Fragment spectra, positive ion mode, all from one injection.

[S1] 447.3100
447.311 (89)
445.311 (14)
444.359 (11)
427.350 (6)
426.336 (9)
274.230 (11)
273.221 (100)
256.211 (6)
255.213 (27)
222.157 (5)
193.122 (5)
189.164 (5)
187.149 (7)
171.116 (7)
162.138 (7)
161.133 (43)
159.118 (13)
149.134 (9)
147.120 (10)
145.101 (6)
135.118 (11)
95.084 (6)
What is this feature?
Small ions: 171.116 C13H15+, 145.101 C11H13+. Elutes at 7.3 min.

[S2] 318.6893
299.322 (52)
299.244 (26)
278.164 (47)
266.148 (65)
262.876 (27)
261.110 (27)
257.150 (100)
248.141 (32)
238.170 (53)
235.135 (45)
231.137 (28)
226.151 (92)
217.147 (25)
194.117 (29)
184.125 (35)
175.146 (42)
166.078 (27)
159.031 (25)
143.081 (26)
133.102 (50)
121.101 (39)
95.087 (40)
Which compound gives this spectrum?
No annotation. Elutes at 7.2 min.

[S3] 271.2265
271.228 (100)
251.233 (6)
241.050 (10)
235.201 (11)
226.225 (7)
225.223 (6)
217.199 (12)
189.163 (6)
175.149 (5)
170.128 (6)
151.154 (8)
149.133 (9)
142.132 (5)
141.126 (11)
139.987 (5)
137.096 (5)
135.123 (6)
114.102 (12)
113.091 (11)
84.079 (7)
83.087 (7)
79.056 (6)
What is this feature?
Unassigned. Elutes at 7.4 min.

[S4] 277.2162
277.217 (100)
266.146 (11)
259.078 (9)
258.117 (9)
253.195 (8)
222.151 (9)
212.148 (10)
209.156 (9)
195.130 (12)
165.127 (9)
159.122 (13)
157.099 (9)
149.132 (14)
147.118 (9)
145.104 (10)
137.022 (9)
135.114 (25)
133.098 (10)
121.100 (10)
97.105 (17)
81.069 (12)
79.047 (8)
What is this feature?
Tentative composition C18H29O2+. Elutes at 7.4 min.

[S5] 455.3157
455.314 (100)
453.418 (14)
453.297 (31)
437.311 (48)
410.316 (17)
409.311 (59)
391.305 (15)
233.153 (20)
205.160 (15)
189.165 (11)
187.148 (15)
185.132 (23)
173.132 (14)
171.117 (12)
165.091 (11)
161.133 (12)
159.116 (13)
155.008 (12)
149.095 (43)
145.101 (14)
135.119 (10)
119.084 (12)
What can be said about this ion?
Composition C29H43O4+; not identified further. Elutes at 7.4 min.

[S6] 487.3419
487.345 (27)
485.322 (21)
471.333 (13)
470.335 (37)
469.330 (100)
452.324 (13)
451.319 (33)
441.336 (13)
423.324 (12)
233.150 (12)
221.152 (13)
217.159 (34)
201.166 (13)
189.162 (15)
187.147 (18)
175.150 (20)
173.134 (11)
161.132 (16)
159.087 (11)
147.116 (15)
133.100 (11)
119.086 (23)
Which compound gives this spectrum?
Composition C30H47O5+; not identified further. Elutes at 7.4 min.

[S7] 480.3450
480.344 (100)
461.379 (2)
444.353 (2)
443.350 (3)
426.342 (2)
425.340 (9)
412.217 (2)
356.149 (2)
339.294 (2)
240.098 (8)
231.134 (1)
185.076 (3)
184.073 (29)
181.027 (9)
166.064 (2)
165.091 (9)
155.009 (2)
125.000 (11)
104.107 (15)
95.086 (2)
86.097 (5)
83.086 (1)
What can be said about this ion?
C24H51NO6P+; most likely C24H50NO6P as [M+H]+. No structure assigned. Class: Glycerophospholipids. Elutes at 7.6 min.
Annotated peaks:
  83.086 C6H11+
  86.097 C5H12N+
  95.086 C7H11+
  104.107 C5H14NO+
  125.000 C2H6O4P+
  165.091 C10H13O2+
  166.064 C5H13NO3P+
  181.027 C5H10O5P+
  184.073 C5H15NO4P+
  425.340 C22H50O5P+
  480.344 C24H51NO6P+ (precursor)

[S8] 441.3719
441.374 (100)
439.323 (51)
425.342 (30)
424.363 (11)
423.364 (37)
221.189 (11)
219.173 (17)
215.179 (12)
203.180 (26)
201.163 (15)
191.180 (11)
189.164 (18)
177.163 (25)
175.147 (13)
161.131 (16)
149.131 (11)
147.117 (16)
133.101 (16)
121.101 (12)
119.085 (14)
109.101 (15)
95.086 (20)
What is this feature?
Composition C30H49O2+; not identified further. Elutes at 7.3 min.
Annotated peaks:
  95.086 C7H11+
  109.101 C8H13+
  119.085 C9H11+
  121.101 C9H13+
  133.101 C10H13+
  147.117 C11H15+
  177.163 C13H21+
  189.164 C14H21+
  191.180 C14H23+
  203.180 C15H23+
  215.179 C16H23+
  221.189 C15H25O+
  425.342 C29H45O2+
  441.374 C30H49O2+ (precursor)

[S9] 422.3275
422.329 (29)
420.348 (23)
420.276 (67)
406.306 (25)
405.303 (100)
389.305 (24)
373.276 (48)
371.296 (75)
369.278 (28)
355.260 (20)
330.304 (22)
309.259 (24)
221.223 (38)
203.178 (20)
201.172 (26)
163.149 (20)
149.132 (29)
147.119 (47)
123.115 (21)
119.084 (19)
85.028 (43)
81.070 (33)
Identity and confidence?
Small ions: 149.132 C11H17+, 81.070 C6H9+. Elutes at 7.3 min.

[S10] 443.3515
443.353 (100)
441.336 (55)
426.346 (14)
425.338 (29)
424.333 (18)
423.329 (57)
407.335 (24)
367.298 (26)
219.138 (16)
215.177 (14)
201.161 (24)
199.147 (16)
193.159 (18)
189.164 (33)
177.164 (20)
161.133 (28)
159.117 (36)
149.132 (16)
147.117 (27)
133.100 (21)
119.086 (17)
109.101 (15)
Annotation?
Tentative composition C29H47O3+. A better scan would help confirm this. Elutes at 7.4 min.

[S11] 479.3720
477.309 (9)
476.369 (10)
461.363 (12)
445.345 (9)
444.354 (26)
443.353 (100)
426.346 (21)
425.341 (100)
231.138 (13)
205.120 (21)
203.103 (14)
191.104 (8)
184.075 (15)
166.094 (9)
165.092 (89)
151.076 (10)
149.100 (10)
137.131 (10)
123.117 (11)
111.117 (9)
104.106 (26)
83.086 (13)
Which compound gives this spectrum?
Tentative composition C29H51O5+. A better scan would help confirm this. Elutes at 7.5 min.
Annotated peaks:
  83.086 C6H11+
  111.117 C8H15+
  123.117 C9H15+
  151.076 C9H11O2+
  165.092 C10H13O2+
  231.138 C15H19O2+
  425.341 C29H45O2+
  443.353 C29H47O3+
  461.363 C29H49O4+

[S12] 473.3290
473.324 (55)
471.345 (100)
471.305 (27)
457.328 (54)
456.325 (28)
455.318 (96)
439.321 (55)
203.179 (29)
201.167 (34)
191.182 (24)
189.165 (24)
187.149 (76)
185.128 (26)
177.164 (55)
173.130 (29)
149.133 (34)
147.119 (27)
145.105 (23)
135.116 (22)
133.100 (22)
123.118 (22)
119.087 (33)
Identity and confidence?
Mass differences fit H2O to 455.318. Small ions: 149.133 C11H17+. Elutes at 7.2 min.

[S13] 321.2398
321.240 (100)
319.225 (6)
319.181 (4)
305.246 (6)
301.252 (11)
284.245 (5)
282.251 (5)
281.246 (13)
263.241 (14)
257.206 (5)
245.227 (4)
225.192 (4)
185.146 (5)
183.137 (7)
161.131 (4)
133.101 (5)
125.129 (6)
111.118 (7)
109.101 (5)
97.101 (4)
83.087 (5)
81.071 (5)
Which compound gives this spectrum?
Tentative composition C18H34NaO3+. Another ion of the same compound would help confirm this. Elutes at 7.6 min.

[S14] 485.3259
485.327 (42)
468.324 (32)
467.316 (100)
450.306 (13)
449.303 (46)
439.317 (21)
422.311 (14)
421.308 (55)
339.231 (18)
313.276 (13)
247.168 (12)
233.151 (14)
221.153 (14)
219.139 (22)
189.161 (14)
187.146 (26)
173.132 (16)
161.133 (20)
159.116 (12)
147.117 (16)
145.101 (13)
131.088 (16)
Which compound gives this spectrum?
Composition C30H45O5+; not identified further. Elutes at 7.3 min.

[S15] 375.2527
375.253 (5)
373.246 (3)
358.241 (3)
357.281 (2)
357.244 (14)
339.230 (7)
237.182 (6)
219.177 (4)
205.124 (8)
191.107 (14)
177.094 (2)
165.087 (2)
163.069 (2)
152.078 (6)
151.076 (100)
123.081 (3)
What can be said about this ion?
C23H35O4+; most likely C23H34O4 as [M+H]+. No structure assigned. A better scan would help confirm this. Elutes at 7.5 min.
Annotated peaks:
  151.076 C9H11O2+
  191.107 C12H15O2+

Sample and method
Organism or sample type: Mus musculus
MS platform: Bruker impact HD (Q-TOF)
Preparation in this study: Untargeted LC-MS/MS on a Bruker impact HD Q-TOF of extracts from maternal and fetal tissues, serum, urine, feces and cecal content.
Run details: material: cecum; time: embryonic day 17.5
Dataset: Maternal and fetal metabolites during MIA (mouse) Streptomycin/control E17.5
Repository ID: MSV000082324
